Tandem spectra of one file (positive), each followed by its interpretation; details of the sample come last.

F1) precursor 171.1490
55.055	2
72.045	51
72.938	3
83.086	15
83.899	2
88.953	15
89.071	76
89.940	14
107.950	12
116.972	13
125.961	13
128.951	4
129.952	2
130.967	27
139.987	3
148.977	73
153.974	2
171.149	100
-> [M+H]+ of C9H18N2O; best candidate, uncertain: 3-Cyclohexyl-1,1-dimethylurea, CN(C)C(=O)NC1CCCCC1. tR 6.9 min.

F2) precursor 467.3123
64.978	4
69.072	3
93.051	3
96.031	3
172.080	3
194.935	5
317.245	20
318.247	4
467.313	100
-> Ion formula probably C23H48O7P+. This scan alone may not settle the call. tR 6.9 min.

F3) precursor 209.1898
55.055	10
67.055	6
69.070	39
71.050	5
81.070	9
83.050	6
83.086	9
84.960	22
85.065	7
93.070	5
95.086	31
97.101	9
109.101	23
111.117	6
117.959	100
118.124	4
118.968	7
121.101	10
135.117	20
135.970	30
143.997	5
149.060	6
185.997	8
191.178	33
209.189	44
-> Ion formula C14H25O+; adduct and structure open. tR 7.0 min.

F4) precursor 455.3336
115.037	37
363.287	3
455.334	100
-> Ion C24H48NaO6+, likely [M+Na]+ of C24H48O6; structure open. Confidence 1.00. tR 7.0 min.
Assigned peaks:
115.037 = C3H8NaO3+
363.287 = C21H40NaO3+ loss of C3H8O3
455.334 = C24H48NaO6+ precursor

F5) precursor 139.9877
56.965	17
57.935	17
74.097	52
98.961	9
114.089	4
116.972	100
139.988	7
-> Likely inorganic or metal-containing ion. This scan alone may not settle the call. Confidence 0.78. tR 7.0 min.

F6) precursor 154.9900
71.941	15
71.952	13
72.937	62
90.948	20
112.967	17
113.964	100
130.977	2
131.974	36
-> Likely inorganic or metal-containing ion. Confidence 0.80. tR 7.0 min.

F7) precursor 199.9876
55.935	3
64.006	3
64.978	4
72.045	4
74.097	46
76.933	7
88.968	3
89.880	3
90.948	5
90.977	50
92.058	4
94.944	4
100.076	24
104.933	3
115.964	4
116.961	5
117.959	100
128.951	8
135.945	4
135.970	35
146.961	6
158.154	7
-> Likely inorganic or metal-containing ion. Confidence 0.80. tR 7.1 min.

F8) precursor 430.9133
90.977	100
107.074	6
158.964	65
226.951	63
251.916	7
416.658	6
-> Reads as salt cluster ion (C6H6O12Na7+). Confidence 0.84. tR 7.1 min.

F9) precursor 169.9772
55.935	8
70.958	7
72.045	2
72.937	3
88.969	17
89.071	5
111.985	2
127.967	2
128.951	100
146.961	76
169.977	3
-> Likely inorganic or metal-containing ion. Confidence 0.80. tR 7.1 min.

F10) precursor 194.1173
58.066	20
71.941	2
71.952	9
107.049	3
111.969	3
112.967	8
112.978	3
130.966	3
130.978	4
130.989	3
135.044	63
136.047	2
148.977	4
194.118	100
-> Ion C11H16NO2+, likely [M]+ of C11H16NO2; structure open. Confidence 0.74. tR 7.1 min.
Candidates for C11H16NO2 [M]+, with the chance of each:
(4-carboxyphenyl)methyl-trimethylazanium, C[N+](C)(C)Cc1ccc(C(=O)O)cc1: 53%
other: 47%
Assigned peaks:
58.066 = C3H8N+ loss of C8H8O2
107.049 = C7H7O+ loss of C4H9NO
135.044 = C8H7O2+ loss of C3H9N
194.118 = C11H16NO2+ precursor

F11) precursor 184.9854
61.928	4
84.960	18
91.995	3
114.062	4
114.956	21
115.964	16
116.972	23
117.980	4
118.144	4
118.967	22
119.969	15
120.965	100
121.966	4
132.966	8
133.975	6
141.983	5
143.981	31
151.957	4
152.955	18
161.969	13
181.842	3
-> Likely inorganic or metal-containing ion. Confidence 0.80. tR 7.1 min.

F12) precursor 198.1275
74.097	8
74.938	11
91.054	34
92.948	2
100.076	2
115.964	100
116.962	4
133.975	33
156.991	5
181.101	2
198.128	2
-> Ion formula C14H16N+; adduct and structure open. Much of the strong signal is not assigned to this ion. tR 7.1 min.

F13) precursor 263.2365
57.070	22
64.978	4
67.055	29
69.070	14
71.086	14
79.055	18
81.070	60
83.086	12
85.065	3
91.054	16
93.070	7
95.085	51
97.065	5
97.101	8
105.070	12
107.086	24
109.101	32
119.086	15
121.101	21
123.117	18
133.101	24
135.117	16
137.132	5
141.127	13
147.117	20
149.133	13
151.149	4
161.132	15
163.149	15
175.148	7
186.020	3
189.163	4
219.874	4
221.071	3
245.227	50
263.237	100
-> Ion formula C18H31O+; adduct and structure open. Likely class: Fatty Acyls. Confidence 1.00. tR 7.2 min.
Assigned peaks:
57.070 = C4H9+
67.055 = C5H7+ loss of C13H24O
69.070 = C5H9+ loss of C13H22O
71.086 = C5H11+ loss of C13H20O
79.055 = C6H7+ loss of C12H24O
81.070 = C6H9+ loss of C12H22O
83.086 = C6H11+ loss of C12H20O
85.065 = C5H9O+ loss of C13H22
91.054 = C7H7+ loss of C11H24O
93.070 = C7H9+ loss of C11H22O
95.085 = C7H11+ loss of C11H20O
97.065 = C6H9O+ loss of C12H22
97.101 = C7H13+ loss of C11H18O
105.070 = C8H9+ loss of C10H22O
107.086 = C8H11+ loss of C10H20O
109.101 = C8H13+ loss of C10H18O
119.086 = C9H11+ loss of C9H20O
121.101 = C9H13+ loss of C9H18O
123.117 = C9H15+ loss of C9H16O
133.101 = C10H13+ loss of C8H18O
135.117 = C10H15+ loss of C8H16O
137.132 = C10H17+ loss of C8H14O
141.127 = C9H17O+ loss of C9H14
147.117 = C11H15+ loss of C7H16O
149.133 = C11H17+ loss of C7H14O
151.149 = C11H19+ loss of C7H12O
161.132 = C12H17+ loss of C6H14O
163.149 = C12H19+ loss of C6H12O
175.148 = C13H19+ loss of C5H12O
189.163 = C14H21+ loss of C4H10O
245.227 = C18H29+ loss of H2O
263.237 = C18H31O+ precursor

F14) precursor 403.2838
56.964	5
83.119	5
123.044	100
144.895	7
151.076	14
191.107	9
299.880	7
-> Ion formula probably C25H39O4+. Confidence 0.75. tR 7.2 min.
Assigned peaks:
123.044 = C7H7O2+
151.076 = C9H11O2+
191.107 = C12H15O2+

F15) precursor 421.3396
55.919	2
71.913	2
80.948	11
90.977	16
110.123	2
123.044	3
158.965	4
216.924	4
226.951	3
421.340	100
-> Ion formula probably C23H46N2NaO3+. Another ion of the same compound would help confirm this. tR 7.2 min.

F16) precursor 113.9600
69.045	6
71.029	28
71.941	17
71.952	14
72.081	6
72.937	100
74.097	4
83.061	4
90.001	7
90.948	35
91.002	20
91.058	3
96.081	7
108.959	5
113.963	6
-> Likely inorganic or metal-containing ion. This scan alone may not settle the call. Confidence 0.76. tR 7.2 min.

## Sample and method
Species: Rattus norvegicus
Acquired on: Q Exactive
Preparation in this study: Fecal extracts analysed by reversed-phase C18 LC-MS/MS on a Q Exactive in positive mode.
Sample metadata: material: feces; treatment: control diet
Project: ONR Primary - Rat - fecal
Tags: ONR, Stool, metabolomics, sleep, GNPS
